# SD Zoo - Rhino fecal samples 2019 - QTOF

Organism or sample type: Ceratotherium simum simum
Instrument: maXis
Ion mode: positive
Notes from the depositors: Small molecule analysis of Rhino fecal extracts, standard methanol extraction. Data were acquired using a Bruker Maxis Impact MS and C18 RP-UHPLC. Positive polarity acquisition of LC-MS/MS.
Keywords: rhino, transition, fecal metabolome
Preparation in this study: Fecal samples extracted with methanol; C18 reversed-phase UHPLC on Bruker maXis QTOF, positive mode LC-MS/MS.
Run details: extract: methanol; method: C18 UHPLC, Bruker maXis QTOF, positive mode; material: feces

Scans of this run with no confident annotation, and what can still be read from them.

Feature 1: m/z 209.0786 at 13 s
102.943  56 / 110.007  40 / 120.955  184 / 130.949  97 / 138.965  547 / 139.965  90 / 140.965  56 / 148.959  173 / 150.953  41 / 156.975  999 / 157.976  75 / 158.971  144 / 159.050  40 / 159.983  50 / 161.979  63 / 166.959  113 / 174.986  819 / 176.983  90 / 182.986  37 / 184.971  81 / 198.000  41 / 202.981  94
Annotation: Likely inorganic or metal-containing ion. (p = 0.80)

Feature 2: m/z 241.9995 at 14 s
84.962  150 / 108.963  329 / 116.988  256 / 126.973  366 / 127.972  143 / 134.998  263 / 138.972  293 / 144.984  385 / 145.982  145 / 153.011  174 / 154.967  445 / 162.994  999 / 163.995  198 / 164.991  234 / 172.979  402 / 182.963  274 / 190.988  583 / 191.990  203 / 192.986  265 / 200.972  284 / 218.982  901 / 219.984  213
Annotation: Likely inorganic or metal-containing ion. (p = 0.80)

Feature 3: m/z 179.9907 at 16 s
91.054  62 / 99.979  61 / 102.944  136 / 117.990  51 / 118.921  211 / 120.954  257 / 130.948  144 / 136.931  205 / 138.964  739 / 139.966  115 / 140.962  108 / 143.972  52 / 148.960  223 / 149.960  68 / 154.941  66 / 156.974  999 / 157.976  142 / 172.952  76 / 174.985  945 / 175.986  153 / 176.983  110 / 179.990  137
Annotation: Likely inorganic or metal-containing ion. (p = 0.80)

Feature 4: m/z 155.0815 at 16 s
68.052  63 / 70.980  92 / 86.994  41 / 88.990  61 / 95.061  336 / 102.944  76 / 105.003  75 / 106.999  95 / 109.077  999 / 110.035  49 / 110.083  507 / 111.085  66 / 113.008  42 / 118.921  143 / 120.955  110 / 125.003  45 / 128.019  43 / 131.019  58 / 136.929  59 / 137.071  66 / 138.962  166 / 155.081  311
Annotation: Ion C7H11N2O2+, likely [M+H]+ of C7H10N2O2; structure open. A better scan would help confirm this. (p = 0.80).
Candidates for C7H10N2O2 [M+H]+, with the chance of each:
- 3-(3-methylimidazol-4-yl)propanoic acid, Cn1cncc1CCC(=O)O, p=0.14
- something else, p=0.86
Peak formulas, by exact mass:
- m/z 95.061 C5H7N2+ loss of C2H4O2
- m/z 109.077 C6H9N2+ loss of CH2O2
- m/z 155.081 C7H11N2O2+ precursor

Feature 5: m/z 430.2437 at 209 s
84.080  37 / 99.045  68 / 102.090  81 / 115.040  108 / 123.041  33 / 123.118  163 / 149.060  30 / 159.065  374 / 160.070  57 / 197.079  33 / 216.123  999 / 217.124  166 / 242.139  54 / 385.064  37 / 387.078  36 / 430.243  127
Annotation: Likely COC(=O)CCC(=O)OCCN1C(C)(C)CC(OC(=O)CCC(=O)OC)CC1(C)C (C21H35NO8, [M+H]+). Class: Carboxylic acids and derivatives. (p = 0.78).
Candidates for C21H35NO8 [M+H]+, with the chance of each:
- COC(=O)CCC(=O)OCCN1C(C)(C)CC(OC(=O)CCC(=O)OC)CC1(C)C, p=0.78
- something else, p=0.22
Peak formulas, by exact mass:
- m/z 123.118 C9H15+
- m/z 159.065 C7H11O4+
- m/z 216.123 C10H18NO4+
- m/z 242.139 C12H20NO4+
- m/z 430.243 C21H36NO8+ precursor

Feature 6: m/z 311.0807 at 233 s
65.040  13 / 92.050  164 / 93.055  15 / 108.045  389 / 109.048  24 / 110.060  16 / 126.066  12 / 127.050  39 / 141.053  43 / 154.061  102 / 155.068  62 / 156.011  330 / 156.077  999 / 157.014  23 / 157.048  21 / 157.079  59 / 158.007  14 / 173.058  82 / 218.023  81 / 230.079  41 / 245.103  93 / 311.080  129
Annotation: Likely Sulfadimethoxine, COc1cc(NS(=O)(=O)c2ccc(N)cc2)nc(OC)n1 (C12H14N4O4S, [M+H]+). Class: Benzene and substituted derivatives. (p = 0.79).
Candidates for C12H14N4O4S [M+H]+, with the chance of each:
- Sulfadimethoxine, COc1cc(NS(=O)(=O)c2ccc(N)cc2)nc(OC)n1, p=0.79
- sulphamoprine, COc1cc(OC)nc(NS(=O)(=O)c2ccc(N)cc2)n1, p=0.09
- Sulfadoxine, COc1ncnc(NS(=O)(=O)c2ccc(N)cc2)c1OC, p=0.05
- something else, p=0.07
Peak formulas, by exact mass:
- m/z 92.050 C6H6N+
- m/z 108.045 C6H6NO+
- m/z 154.061 C6H8N3O2+
- m/z 156.011 C6H6NO2S+
- m/z 156.077 C6H10N3O2+
- m/z 218.023 C6H8N3O4S+ loss of C6H7N
- m/z 245.103 C12H13N4O2+ loss of H2O2S
- m/z 311.080 C12H15N4O4S+ precursor

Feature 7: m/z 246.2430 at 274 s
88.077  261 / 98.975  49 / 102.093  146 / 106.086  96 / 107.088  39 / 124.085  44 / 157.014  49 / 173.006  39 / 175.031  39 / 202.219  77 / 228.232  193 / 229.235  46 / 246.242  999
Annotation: Ion formula C14H32NO2+; adduct and structure open. A better scan would help confirm this. (p = 0.98).
Peak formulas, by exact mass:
- m/z 228.232 C14H30NO+ loss of H2O
- m/z 246.242 C14H32NO2+ precursor

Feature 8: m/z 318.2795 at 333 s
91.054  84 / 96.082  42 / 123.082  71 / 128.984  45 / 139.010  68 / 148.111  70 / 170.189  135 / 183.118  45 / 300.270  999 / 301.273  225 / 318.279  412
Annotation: Neutral losses: H2O to 300.270. Ranked ion formulas (unconfirmed): C21H36NO+, score 0.97. If right, neutral C21H35NO, [M+H]+. Assuming C21H36NO+: assigned ions: 300.270 C21H34N+, 148.111 C10H14N+, 96.082 C6H10N+, 91.054 C7H7+. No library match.

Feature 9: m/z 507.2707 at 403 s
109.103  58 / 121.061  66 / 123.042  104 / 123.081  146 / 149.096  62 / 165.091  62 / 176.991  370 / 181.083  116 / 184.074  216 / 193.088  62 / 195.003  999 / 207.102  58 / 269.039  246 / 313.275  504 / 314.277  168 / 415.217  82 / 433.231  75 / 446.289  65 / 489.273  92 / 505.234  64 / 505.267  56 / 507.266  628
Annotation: Probably LPG 16:0, C22H45O9P, as [M+Na]+. (p = 0.79).
Peak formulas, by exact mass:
- m/z 123.081 C8H11O+
- m/z 149.096 C10H13O+
- m/z 165.091 C10H13O2+
- m/z 195.003 C3H9NaO6P+
- m/z 207.102 C12H15O3+
- m/z 313.275 C19H37O3+
- m/z 433.231 C19H39NaO7P+ loss of C3H6O2
- m/z 507.266 C22H45NaO9P+ precursor

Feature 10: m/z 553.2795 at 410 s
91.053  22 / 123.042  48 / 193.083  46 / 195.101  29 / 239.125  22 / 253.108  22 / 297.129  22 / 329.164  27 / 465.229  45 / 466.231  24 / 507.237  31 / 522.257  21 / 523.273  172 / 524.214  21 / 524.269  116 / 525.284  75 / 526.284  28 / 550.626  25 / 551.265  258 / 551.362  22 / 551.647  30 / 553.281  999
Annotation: Tentative composition C30H42NaO8+. A better scan would help confirm this.

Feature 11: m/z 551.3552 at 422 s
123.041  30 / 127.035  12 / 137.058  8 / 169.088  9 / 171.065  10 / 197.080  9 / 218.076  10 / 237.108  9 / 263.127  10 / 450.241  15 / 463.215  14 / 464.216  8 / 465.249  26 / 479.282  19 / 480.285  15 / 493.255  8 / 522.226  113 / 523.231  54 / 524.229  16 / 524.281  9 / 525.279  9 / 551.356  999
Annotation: Ion formula C29H52NaO8+; adduct and structure open. A better scan would help confirm this.

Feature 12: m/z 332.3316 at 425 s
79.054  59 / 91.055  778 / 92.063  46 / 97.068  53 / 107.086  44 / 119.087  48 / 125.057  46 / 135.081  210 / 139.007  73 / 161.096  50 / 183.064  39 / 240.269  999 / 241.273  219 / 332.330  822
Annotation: [M]+ of C23H42N; a weak lead is dodecyl-[(4-ethylphenyl)methyl]-dimethylazanium, CCCCCCCCCCCC[N+](C)(C)Cc1ccc(CC)cc1 or something close to it. A better scan would help confirm this. (p = 0.60).
Candidates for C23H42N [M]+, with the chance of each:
- dodecyl-[(4-ethylphenyl)methyl]-dimethylazanium, CCCCCCCCCCCC[N+](C)(C)Cc1ccc(CC)cc1, p=0.60
- something else, p=0.40
Peak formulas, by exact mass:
- m/z 79.054 C6H7+
- m/z 91.055 C7H7+
- m/z 107.086 C8H11+
- m/z 240.269 C16H34N+ loss of C7H8
- m/z 332.330 C23H42N+ precursor

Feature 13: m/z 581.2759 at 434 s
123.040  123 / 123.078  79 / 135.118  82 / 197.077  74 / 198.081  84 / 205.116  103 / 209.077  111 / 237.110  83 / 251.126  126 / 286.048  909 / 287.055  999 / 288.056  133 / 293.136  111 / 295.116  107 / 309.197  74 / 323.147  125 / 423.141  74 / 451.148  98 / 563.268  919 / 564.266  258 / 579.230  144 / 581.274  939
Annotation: Neutral losses: H2O to 563.268. Low-mass fragments fit 135.118 C10H15+. No confident formula. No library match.

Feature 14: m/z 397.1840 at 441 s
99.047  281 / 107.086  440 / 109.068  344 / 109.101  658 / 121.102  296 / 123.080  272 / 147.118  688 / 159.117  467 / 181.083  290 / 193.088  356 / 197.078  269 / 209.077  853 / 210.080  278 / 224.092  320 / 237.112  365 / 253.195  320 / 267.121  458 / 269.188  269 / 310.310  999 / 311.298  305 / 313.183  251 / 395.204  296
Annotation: Tentative composition C18H30NaO8+. A better scan would help confirm this. (p = 0.67).
Peak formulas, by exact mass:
- m/z 107.086 C8H11+
- m/z 109.101 C8H13+
- m/z 121.102 C9H13+
- m/z 123.080 C8H11O+
- m/z 147.118 C11H15+
- m/z 159.117 C12H15+

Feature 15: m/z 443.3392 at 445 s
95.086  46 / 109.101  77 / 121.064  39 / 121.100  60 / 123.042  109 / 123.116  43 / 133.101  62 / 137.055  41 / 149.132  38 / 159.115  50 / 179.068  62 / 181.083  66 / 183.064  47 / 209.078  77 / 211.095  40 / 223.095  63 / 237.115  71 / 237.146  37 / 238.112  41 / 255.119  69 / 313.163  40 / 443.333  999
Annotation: Low-mass fragments fit 149.132 C11H17+, 133.101 C10H13+, 123.116 C9H15+, 95.086 C7H11+. No confident formula. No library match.

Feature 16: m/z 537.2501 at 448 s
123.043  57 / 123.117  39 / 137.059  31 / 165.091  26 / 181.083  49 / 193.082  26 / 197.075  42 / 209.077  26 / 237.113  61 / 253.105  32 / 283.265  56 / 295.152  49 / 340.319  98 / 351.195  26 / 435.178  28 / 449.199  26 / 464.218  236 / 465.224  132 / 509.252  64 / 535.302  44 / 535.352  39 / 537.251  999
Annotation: Tentative composition C32H33N4O4+. A better scan would help confirm this.

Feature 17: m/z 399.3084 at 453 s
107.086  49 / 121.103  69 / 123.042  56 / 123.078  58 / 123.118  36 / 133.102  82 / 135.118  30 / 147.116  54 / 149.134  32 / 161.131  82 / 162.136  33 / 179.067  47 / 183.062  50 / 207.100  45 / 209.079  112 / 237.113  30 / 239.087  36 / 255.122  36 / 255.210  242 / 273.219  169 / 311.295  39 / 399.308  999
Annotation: Low-mass fragments fit 133.102 C10H13+, 107.086 C8H11+. No confident formula. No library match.

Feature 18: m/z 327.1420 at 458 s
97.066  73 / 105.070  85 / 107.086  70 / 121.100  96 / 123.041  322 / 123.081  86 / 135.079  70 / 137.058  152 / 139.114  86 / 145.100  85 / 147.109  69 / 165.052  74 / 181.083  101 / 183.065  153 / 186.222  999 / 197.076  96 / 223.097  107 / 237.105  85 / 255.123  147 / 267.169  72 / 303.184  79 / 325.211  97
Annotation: Tentative composition C14H24NaO7+. This spectrum alone may not be enough to confirm it.

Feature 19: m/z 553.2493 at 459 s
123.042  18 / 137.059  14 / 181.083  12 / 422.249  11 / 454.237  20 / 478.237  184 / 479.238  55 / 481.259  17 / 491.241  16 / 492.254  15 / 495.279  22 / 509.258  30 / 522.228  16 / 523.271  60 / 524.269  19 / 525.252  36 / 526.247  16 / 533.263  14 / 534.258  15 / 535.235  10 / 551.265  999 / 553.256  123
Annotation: Tentative composition C32H33N4O5+. A better scan would help confirm this. Much of the strong signal is not assigned to this ion.

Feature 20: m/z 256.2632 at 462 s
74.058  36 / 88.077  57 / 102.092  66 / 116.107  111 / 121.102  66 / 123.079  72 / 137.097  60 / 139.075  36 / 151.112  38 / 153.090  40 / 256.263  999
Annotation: Ion formula C16H34NO+; adduct and structure open. A better scan would help confirm this.

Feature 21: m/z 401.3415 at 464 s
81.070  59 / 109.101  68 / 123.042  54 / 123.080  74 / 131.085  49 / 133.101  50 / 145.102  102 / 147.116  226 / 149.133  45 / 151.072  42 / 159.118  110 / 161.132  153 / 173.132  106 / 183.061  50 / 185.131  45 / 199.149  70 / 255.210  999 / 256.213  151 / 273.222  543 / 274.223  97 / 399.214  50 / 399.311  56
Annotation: Ion C27H45O2+, likely [M+H]+ of C27H44O2; structure open. (p = 0.75).
Candidates, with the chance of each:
- C=C(C)CCC1OC2CC3C4CCC5CC(O)CCC5(C)C4CCC3(C)C2C1C as [M+H]+, p=0.28
- CC(CO)CCC1OC2CC3C4CCC5CC(O)CCC5(C)C4CCC3(C)C2C1C as [M+H-H2O]+, p=0.06
- CC(CO)CCC1OC2CC3C4CC=C5CCCCC5(C)C4CCC3(C)C2C1C as [M+H]+, p=0.05
- Sapogenins, CC1CCC2(OC1)OC1CC3C4CCC5CCCCC5(C)C4CCC3(C)C1C2C as [M+H]+, p=0.04
- something else, p=0.57
Peak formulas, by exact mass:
- m/z 81.070 C6H9+
- m/z 109.101 C8H13+
- m/z 123.080 C8H11O+
- m/z 131.085 C10H11+
- m/z 133.101 C10H13+
- m/z 145.102 C11H13+
- m/z 147.116 C11H15+
- m/z 149.133 C11H17+
- m/z 159.118 C12H15+
- m/z 161.132 C12H17+
- m/z 173.132 C13H17+
- m/z 185.131 C14H17+
- m/z 199.149 C15H19+
- m/z 255.210 C19H27+
- m/z 273.222 C19H29O+

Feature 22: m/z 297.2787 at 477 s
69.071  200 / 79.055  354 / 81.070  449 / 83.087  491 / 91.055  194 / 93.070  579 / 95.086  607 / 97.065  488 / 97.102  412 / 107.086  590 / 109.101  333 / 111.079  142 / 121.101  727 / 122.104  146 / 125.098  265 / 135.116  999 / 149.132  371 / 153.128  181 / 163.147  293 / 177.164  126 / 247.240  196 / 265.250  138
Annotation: Tentatively the lipid FA 18:1 methyl ester (C19H36O2, [M+H]+). (p = 0.54).
Peak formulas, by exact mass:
- m/z 69.071 C5H9+
- m/z 79.055 C6H7+
- m/z 81.070 C6H9+
- m/z 83.087 C6H11+
- m/z 91.055 C7H7+
- m/z 93.070 C7H9+
- m/z 95.086 C7H11+
- m/z 97.065 C6H9O+
- m/z 97.102 C7H13+
- m/z 107.086 C8H11+
- m/z 109.101 C8H13+
- m/z 111.079 C7H11O+
- m/z 121.101 C9H13+
- m/z 135.116 C10H15+
- m/z 149.132 C11H17+
- m/z 153.128 C10H17O+
- m/z 163.147 C12H19+
- m/z 247.240 C18H31+ loss of CH6O2
